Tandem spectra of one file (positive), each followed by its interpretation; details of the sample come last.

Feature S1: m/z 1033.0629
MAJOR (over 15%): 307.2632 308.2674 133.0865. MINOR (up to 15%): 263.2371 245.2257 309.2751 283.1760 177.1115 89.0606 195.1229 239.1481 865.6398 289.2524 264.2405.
By mass alone: 89.0606 C4H9O2+. RT = 630 s

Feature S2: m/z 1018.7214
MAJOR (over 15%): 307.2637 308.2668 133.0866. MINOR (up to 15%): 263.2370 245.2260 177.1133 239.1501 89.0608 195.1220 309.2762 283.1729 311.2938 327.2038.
By mass alone: 89.0608 C4H9O2+. RT = 631 s

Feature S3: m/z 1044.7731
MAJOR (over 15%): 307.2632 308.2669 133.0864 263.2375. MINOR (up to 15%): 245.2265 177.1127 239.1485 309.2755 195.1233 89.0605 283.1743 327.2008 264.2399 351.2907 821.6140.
By mass alone: 89.0605 C4H9O2+. RT = 633 s

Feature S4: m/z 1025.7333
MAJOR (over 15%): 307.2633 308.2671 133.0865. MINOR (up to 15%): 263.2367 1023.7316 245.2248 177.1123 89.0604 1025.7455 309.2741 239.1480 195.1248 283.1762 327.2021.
By mass alone: 89.0604 C4H9O2+. RT = 648 s

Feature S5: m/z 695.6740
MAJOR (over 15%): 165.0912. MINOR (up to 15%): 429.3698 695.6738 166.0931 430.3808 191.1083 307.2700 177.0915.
Ranked ion formulas (unconfirmed): C45H91O2S+, score 0.08. RT = 655 s

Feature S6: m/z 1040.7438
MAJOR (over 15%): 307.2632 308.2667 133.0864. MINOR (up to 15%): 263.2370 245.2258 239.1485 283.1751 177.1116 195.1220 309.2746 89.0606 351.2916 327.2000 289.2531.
By mass alone: 89.0606 C4H9O2+. RT = 659 s

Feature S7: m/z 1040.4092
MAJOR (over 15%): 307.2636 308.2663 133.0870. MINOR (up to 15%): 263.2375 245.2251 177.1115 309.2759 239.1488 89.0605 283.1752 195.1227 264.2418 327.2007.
By mass alone: 89.0605 C4H9O2+. RT = 660 s

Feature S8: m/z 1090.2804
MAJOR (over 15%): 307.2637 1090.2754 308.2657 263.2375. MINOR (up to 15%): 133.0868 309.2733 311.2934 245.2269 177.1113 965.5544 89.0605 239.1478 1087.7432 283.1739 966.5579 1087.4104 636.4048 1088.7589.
By mass alone: 89.0605 C4H9O2+. RT = 663 s

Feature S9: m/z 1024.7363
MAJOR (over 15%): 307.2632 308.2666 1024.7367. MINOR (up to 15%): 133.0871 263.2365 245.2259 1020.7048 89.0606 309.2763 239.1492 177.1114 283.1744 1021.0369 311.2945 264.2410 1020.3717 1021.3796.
By mass alone: 89.0606 C4H9O2+. RT = 664 s

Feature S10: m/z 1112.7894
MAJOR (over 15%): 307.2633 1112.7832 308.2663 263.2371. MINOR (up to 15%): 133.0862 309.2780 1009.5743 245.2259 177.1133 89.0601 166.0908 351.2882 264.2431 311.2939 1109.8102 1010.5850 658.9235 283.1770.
By mass alone: 89.0601 C4H9O2+. RT = 664 s

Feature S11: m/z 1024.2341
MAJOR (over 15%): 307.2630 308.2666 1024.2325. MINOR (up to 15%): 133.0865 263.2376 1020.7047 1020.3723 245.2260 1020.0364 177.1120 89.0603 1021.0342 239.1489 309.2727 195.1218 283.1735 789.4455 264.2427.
By mass alone: 89.0603 C4H9O2+. RT = 668 s

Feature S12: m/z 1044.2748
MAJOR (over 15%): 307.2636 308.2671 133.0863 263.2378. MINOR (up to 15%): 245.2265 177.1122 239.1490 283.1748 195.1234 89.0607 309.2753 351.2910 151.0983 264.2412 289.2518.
By mass alone: 89.0607 C4H9O2+. RT = 668 s

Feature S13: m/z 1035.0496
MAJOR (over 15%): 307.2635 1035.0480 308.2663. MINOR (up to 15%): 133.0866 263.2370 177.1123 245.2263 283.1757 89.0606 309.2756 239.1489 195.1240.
By mass alone: 89.0606 C4H9O2+. RT = 670 s

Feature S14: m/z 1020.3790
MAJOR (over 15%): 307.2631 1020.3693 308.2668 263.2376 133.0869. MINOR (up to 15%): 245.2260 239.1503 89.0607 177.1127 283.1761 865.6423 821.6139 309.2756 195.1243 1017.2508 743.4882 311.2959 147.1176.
By mass alone: 89.0607 C4H9O2+. RT = 698 s

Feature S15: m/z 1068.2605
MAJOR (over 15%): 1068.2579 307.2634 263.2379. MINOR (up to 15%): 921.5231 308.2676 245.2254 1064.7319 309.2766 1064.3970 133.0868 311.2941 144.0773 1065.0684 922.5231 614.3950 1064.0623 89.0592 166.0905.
By mass alone: 89.0592 C4H9O2+. RT = 715 s

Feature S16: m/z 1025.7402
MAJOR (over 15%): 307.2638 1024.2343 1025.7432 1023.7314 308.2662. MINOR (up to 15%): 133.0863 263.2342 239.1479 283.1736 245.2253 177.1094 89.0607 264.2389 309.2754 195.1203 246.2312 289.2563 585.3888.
By mass alone: 89.0607 C4H9O2+. RT = 720 s

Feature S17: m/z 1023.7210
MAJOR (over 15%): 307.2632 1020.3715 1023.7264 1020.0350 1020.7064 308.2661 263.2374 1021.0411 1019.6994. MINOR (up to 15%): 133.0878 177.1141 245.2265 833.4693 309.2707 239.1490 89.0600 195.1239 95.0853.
By mass alone: 95.0853 C7H11+, 89.0600 C4H9O2+. RT = 730 s

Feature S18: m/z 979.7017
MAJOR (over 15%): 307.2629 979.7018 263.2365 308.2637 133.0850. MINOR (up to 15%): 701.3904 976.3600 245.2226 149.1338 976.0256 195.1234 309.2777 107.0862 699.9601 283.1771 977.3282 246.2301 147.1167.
By mass alone: 147.1167 C11H15+, 107.0862 C8H11+. RT = 747 s

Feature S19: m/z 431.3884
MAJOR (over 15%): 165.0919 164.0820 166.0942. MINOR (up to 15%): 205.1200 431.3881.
Ranked ion formulas (unconfirmed): C29H51O2+, score 0.51. Top candidate: [M+H]+ of C29H50O2. RT = 812 s

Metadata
Source given for the study: food metagenome
Instrument: maXis
Study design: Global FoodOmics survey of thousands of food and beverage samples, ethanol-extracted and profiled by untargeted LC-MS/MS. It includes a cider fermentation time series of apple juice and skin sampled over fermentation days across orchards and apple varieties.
Material: beverage
Extract: ethanol-water
Method: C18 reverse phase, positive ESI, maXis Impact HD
Data set: GFOP - Food - Plate1-26;28
